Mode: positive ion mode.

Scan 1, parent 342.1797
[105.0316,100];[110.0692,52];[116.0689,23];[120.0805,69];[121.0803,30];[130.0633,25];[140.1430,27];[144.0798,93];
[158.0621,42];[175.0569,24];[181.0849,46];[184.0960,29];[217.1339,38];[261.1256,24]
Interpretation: Low-mass fragments fit 144.0798 C10H10N+, 140.1430 C9H18N+, 130.0633 C9H8N+, 120.0805 C8H10N+, 116.0689 C5H10NO2+. Often a marker: 130.0633 (indole methylene), 120.0805 (phenylalanine immonium); isomers are possible. tR 6.1 min.

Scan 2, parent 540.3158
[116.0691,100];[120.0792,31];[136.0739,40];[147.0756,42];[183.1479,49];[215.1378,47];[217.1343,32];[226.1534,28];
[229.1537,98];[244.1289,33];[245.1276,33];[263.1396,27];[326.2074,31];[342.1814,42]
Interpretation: Low-mass fragments fit 120.0792 C8H10N+, 116.0691 C5H10NO2+. Often a marker: 120.0792 (phenylalanine immonium); isomers are possible. tR 6.1 min.

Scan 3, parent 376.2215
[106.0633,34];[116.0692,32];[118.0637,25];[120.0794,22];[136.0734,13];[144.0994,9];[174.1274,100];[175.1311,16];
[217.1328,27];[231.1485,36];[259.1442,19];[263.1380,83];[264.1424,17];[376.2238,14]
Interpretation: Low-mass fragments fit 120.0794 C8H10N+, 118.0637 C8H8N+, 116.0692 C5H10NO2+, 106.0633 C7H8N+. Often a marker: 120.0794 (phenylalanine immonium); isomers are possible. tR 6.1 min.

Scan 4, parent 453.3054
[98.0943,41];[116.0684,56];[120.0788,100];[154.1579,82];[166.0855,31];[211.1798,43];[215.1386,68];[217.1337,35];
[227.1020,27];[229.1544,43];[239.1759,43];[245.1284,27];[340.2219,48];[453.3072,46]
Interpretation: Low-mass fragments fit 166.0855 C9H12NO2+, 154.1579 C10H20N+. tR 6.1 min.

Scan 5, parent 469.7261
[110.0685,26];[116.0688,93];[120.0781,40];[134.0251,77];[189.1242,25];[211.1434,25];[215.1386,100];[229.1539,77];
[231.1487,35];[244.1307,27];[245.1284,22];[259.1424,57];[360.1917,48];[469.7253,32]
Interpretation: Low-mass fragments fit 116.0688 C5H10NO2+. tR 6.2 min.

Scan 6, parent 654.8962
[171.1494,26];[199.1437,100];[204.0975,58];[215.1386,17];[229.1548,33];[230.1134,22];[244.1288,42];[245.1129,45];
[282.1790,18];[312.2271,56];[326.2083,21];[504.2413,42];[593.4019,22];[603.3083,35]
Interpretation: Unknown. tR 6.3 min.

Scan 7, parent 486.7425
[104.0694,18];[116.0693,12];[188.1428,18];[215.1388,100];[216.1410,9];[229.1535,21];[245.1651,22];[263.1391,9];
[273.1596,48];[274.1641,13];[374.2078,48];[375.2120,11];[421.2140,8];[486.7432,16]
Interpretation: Low-mass fragments fit 116.0693 C5H10NO2+, 104.0694 C4H10NO2+. tR 6.3 min.

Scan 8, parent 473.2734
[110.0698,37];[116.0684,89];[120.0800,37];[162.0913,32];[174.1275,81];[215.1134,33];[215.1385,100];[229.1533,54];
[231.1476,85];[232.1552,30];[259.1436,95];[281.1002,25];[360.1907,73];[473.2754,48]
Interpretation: Ion formula probably C25H37N4O5+. This scan alone may not settle the call. tR 6.3 min.
Peak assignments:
- m/z 110.0698 C5H8N3+
- m/z 120.0800 C8H10N+
- m/z 215.1385 C13H17N3+•
- m/z 229.1533 C11H21N2O3+
- m/z 231.1476 C14H19N2O+
- m/z 232.1552 C14H20N2O+•
- m/z 473.2754 precursor

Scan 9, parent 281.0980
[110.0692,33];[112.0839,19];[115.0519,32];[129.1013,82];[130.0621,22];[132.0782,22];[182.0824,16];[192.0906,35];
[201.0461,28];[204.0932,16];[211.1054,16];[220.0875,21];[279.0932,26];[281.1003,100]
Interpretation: Unassigned. tR 6.3 min.

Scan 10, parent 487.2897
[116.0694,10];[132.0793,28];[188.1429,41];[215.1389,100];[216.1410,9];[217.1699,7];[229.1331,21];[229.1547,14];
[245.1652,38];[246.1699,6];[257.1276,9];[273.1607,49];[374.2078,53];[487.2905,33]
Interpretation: Ion C26H39N4O5+, likely [M+H]+ of C26H38N4O5; structure open. tR 6.3 min.
Peak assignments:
- m/z 116.0694 C5H10NO2+
- m/z 132.0793 C9H10N+
- m/z 215.1389 C13H17N3+•
- m/z 229.1547 C14H19N3+•
- m/z 257.1276 C15H17N2O2+
- m/z 374.2078 C25H28NO2+
- m/z 487.2905 precursor

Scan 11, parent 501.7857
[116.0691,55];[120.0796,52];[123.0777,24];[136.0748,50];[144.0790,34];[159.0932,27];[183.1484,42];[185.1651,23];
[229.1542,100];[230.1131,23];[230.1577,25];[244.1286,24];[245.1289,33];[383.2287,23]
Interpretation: Low-mass fragments fit 144.0790 C10H10N+, 136.0748 C8H10NO+, 120.0796 C8H10N+, 116.0691 C5H10NO2+. Often a marker: 136.0748 (tyrosine immonium), 120.0796 (phenylalanine immonium); isomers are possible. tR 6.4 min.

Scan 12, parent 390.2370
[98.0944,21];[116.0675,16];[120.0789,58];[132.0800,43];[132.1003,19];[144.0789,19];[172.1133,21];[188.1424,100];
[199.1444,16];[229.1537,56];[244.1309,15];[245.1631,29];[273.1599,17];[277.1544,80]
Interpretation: Ion formula probably C21H32N3O4+. This scan alone may not settle the call. tR 6.4 min.
Peak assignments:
- m/z 120.0789 C8H10N+
- m/z 132.0800 C9H10N+
- m/z 132.1003 C6H14NO2+
- m/z 144.0789 C10H10N+
- m/z 188.1424 C13H18N+
- m/z 229.1537 C11H21N2O3+
- m/z 244.1309 C15H18NO2+
- m/z 245.1631 C15H21N2O+
- m/z 277.1544 C18H19N3+•

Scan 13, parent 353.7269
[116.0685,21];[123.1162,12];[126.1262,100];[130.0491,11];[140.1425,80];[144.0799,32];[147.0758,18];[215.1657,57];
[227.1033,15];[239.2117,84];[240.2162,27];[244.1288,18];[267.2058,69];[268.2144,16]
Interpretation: Low-mass fragments fit 144.0799 C10H10N+, 140.1425 C9H18N+, 130.0491 C5H8NO3+, 126.1262 C8H16N+, 123.1162 C9H15+. tR 6.4 min.

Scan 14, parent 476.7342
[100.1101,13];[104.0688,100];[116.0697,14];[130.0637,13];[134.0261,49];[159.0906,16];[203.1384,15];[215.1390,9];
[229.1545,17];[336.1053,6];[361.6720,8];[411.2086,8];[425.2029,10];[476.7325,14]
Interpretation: Low-mass fragments fit 159.0906 C10H11N2+, 130.0637 C9H8N+, 116.0697 C5H10NO2+, 104.0688 C4H10NO2+. Often a marker: 159.0906 (tryptophan immonium); isomers are possible. tR 6.5 min.

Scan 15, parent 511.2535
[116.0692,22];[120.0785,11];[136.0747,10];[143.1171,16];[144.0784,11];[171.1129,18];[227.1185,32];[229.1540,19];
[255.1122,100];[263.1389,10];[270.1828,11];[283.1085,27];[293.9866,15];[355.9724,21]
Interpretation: Ion formula probably C27H35N4O6+. This scan alone may not settle the call. tR 6.5 min.

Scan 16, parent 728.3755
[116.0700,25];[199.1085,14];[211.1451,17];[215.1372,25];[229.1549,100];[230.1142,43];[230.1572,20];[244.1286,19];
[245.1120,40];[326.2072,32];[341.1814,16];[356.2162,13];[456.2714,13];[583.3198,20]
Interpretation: Low-mass fragments fit 116.0700 C5H10NO2+. tR 6.5 min.

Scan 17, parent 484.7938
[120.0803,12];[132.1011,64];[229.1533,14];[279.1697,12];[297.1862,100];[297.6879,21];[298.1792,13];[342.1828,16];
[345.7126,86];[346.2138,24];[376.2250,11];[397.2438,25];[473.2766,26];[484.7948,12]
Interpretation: Low-mass fragments fit 132.1011 C6H14NO2+, 120.0803 C8H10N+. tR 6.5 min.

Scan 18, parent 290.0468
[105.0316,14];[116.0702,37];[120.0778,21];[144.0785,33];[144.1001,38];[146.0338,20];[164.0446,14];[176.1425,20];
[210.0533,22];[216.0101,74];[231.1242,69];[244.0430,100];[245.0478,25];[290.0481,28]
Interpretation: The ion is C14H12NO4S+. This scan alone may not settle the call. tR 6.6 min.

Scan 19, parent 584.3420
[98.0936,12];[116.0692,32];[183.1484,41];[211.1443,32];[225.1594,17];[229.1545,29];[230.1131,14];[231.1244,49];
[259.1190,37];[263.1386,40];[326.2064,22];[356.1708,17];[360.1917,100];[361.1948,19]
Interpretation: Ion C31H46N5O6+, likely [M+H]+ of C31H45N5O6; structure open. This scan alone may not settle the call. tR 6.7 min.
Peak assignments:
- m/z 116.0692 C5H10NO2+
- m/z 183.1484 C10H19N2O+
- m/z 229.1545 C14H19N3+•
- m/z 231.1244 C14H17NO2+•
- m/z 259.1190 C15H17NO3+•
- m/z 263.1386 C17H17N3+•
- m/z 356.1708 C20H24N2O4+•
- m/z 360.1917 C24H26NO2+

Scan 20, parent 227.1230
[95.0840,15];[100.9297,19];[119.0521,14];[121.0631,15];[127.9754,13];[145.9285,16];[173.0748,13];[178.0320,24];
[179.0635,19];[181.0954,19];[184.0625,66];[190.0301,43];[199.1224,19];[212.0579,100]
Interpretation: Unassigned. tR 6.7 min.

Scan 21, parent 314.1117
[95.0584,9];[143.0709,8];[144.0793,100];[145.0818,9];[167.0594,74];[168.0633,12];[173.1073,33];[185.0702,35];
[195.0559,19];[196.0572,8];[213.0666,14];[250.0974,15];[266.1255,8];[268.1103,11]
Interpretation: Losses from the precursor: C5H7NO3 to 185.0702. Low-mass fragments fit 144.0793 C10H10N+. tR 6.7 min.

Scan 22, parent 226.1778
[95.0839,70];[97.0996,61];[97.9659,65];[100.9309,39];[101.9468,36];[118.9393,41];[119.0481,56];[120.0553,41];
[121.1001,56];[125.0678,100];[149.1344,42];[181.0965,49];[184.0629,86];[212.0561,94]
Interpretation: Ion formula probably C13H24NO2+. This scan alone may not settle the call. Some main peaks are unassigned, so the spectrum may be mixed. tR 6.8 min.

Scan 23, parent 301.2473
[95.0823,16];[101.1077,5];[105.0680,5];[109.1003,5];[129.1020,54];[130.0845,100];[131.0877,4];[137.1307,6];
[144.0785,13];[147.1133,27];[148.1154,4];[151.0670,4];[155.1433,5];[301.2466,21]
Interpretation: Ion formula probably C16H33N2O3+. This scan alone may not settle the call. tR 6.8 min.
Candidates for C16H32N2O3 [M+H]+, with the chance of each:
- C10:0 N-Acyl Lysine, CCCCCCCCCC(=O)NCCCCC(N)C(=O)O, p=0.06
- Lys-C10:0, CCCCCCCCCC(=O)NC(CCCCN)C(=O)O, p=0.06
- other, p=0.88
Peak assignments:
- m/z 105.0680 C8H9+
- m/z 109.1003 C8H13+
- m/z 129.1020 C6H13N2O+
- m/z 130.0845 C6H12NO2+
- m/z 137.1307 C10H17+
- m/z 144.0785 C10H10N+
- m/z 301.2466 precursor

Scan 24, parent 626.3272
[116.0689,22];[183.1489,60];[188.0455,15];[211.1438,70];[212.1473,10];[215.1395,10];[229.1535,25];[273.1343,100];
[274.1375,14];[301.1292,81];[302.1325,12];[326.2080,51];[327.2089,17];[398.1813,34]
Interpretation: Ion C31H44N7O7+, likely [M+H]+ of C31H43N7O7; structure open. tR 6.9 min.
Peak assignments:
- m/z 116.0689 C5H10NO2+
- m/z 188.0455 C11H8O3+•
- m/z 229.1535 C11H21N2O3+
- m/z 273.1343 C16H19NO3+•
- m/z 326.2080 C21H28NO2+
- m/z 398.1813 C22H26N2O5+•

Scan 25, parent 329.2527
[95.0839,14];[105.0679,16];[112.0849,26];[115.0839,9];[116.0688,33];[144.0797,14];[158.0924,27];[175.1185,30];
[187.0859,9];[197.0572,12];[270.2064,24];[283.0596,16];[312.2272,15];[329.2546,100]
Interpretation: Formula candidates: C16H33N4O3+ 0.73. The first would be C16H32N4O3 as [M+H]+. Under C16H33N4O3+: peaks explained: 312.2272 C16H30N3O3+, 144.0797 C10H10N+, 116.0688 C5H10NO2+, 95.0839 C7H11+. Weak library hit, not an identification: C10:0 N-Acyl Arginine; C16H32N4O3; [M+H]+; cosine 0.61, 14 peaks. tR 6.9 min.

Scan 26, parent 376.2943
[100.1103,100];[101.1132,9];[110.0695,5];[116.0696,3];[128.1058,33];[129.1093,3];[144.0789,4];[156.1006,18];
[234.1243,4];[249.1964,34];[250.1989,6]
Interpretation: Ion C22H38N3O2+, likely [M+H]+ of C22H37N3O2; structure open. Likely class: Carboxylic acids and derivatives. tR 6.9 min.
Candidates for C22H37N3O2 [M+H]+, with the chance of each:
- CNC(CC(C)C)C(=O)N(C)C(CC(C)C)C(=O)NCCc1ccccc1 (in silico), p=0.15
- other, p=0.85
Peak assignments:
- m/z 100.1103 C6H14N+
- m/z 110.0695 C5H8N3+
- m/z 128.1058 C7H14NO+
- m/z 156.1006 C8H14NO2+

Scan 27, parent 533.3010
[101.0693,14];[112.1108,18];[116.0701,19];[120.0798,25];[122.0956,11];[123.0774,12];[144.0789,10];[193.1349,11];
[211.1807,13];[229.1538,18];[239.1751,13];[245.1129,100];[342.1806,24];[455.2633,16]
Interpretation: Low-mass fragments fit 144.0789 C10H10N+, 122.0956 C8H12N+, 120.0798 C8H10N+, 116.0701 C5H10NO2+, 112.1108 C7H14N+, 101.0693 C4H9N2O+. Often a marker: 120.0798 (phenylalanine immonium); isomers are possible. tR 7.0 min.

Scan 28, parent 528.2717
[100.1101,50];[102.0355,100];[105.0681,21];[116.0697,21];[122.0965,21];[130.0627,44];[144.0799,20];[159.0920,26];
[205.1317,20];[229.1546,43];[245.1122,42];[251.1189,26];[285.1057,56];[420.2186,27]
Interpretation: Low-mass fragments fit 144.0799 C10H10N+, 116.0697 C5H10NO2+, 105.0681 C8H9+. tR 7.0 min.

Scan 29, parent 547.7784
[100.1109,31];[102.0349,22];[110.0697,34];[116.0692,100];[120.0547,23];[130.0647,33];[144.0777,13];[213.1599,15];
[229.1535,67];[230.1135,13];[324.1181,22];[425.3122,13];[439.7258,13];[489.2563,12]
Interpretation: Low-mass fragments fit 130.0647 C9H8N+, 116.0692 C5H10NO2+, 110.0697 C5H8N3+, 100.1109 C6H14N+. Often a marker: 130.0647 (indole methylene), 110.0697 (histidine immonium); isomers are possible. tR 7.0 min.

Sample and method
Organism or sample type: Xenorhabdus
Acquired on: impact
Preparation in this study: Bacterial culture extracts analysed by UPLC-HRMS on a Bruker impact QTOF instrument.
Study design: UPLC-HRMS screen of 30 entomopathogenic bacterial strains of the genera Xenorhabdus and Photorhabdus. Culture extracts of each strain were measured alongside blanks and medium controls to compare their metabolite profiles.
Study: Xenorhabdus Photorhabdus GoetheUni
